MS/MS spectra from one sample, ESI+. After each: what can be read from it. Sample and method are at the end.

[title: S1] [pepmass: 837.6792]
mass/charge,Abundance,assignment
654.616,111,
778.608,229,C44H86NNaO6P+
834.988,8,
837.680,999,C47H95N2NaO6P+ precursor
Annotation: Probably SM 42:1;O2, C47H95N2O6P, as [M+Na]+. Estimated probability 0.84. Retention 8.4 min.

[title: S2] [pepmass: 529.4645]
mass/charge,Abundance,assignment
119.049,11,
147.044,142,C9H7O2+
165.055,248,C9H9O3+
203.107,104,C13H15O2+
221.117,309,C13H17O3+
259.170,323,C17H23O2+
277.180,49,C17H25O3+
335.121,17,
335.223,40,
411.034,19,
427.015,11,
429.043,21,
469.072,18,
473.397,148,C31H53O3+
529.461,999,C35H61O3+ precursor
Annotation: [M+H]+ of C35H60O3; a weak lead is CCCCCCCCCCCCCCCCCCOC(=O)C=Cc1cc(C(C)(C)C)c(O)c(C(C)(C)C)c1 or something close to it. Estimated probability 0.67. Retention 8.4 min.
Ranked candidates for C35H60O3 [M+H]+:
0.67 CCCCCCCCCCCCCCCCCCOC(=O)C=Cc1cc(C(C)(C)C)c(O)c(C(C)(C)C)c1
0.33 other

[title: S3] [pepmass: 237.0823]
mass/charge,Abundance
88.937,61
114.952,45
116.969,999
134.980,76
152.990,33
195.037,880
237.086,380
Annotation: Likely calcium adduct ion: CaC8H21O3S+. Estimated probability 0.93. Retention 8.5 min.

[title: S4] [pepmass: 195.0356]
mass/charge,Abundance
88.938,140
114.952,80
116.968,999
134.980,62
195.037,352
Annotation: Reads as inorganic or metal-containing ion. Estimated probability 0.80. Retention 8.5 min.

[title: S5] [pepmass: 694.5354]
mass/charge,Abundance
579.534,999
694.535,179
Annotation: Tentative composition C37H77NO8P+. This ion alone may not settle the call. Retention 8.6 min.

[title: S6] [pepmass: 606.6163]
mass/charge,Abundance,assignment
266.284,231,C18H36N+
284.295,42,C18H38NO+
340.356,70,C22H46NO+
588.603,280,
606.615,999,C40H80NO2+ precursor
Annotation: The ion is C40H80NO2+. Class: Sphingolipids. Estimated probability 1.00. Retention 8.7 min.
Ranked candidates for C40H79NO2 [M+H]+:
0.43 N-[(E,2S,3R)-3-hydroxyoctadec-4-en-2-yl]docosanamide, CCCCCCCCCCCCCC=CC(O)C(C)NC(=O)CCCCCCCCCCCCCCCCCCCCC
0.03 CCCCCCCCCCCCCC=CC(O)CCNC(=O)CCCCCCCCCCCCCCCCCCCCC (in silico)
0.03 CCCCCCCCCCCCCC=CCC(CO)NC(=O)CCCCCCCCCCCCCCCCCCCCC (in silico)
0.51 other

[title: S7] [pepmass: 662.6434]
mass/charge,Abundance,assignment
266.284,39,
278.284,417,C19H36N+
296.294,64,C19H38NO+
626.624,111,C43H80NO+
644.632,999,C43H82NO2+
662.640,242,C43H84NO3+ precursor
Annotation: Tentatively the lipid Cer 43:2;O2 (C43H83NO3, [M+H]+). Estimated probability 0.59. Retention 8.7 min.

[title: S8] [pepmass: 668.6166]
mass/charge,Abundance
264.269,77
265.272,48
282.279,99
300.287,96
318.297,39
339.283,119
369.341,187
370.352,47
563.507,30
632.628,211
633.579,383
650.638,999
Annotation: The ion is C41H82NO5+. A better scan would help confirm this. Retention 8.7 min.

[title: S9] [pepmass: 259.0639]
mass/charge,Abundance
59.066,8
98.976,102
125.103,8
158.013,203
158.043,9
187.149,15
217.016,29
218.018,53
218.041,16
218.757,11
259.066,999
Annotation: Likely iron adduct ion: FeC13H17NO+. Estimated probability 0.67. Retention 8.7 min.

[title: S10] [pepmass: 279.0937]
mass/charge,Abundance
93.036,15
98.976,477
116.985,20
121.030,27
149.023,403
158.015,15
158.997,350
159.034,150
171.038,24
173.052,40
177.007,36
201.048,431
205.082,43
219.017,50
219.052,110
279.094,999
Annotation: The ion is C18H16OP+. Some main peaks are unassigned, so the spectrum may be mixed. Retention 8.7 min.

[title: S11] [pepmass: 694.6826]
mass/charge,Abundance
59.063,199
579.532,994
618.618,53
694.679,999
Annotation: Reads as inorganic or metal-containing ion. Estimated probability 0.80. Retention 8.8 min.

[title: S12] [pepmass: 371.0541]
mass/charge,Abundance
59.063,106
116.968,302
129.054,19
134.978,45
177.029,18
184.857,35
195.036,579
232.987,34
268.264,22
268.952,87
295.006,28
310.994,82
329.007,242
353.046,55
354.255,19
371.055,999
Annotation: Reads as metal adduct ion. Estimated probability 0.78. Retention 8.8 min.

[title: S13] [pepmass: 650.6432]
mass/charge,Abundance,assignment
264.268,218,C18H34N+
278.284,221,C19H36N+
282.279,36,
296.295,39,
614.620,109,
632.632,999,C42H82NO2+
650.641,293,C42H84NO3+ precursor
Annotation: Tentatively the lipid Cer 42:1;O2 (C42H83NO3, [M+H]+). Estimated probability 0.54. Retention 8.9 min.

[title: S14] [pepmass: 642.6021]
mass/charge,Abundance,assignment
341.304,211,C21H41O3+
607.564,999,C39H75O4+
642.600,116,C39H80NO5+ precursor
Annotation: Tentative composition C39H80NO5+. Retention 8.9 min.

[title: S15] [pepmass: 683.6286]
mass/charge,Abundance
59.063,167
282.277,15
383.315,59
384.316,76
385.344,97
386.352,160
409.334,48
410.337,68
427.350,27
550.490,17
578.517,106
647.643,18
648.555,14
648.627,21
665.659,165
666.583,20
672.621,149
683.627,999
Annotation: The ion is C41H83N2O5+. This ion alone may not settle the call. Retention 8.9 min.

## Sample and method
Organism or sample type: Homo sapiens
Method: positive mode QTOF
Material: fasted plasma
Clinical group: bipolar disorder (type I)
Project: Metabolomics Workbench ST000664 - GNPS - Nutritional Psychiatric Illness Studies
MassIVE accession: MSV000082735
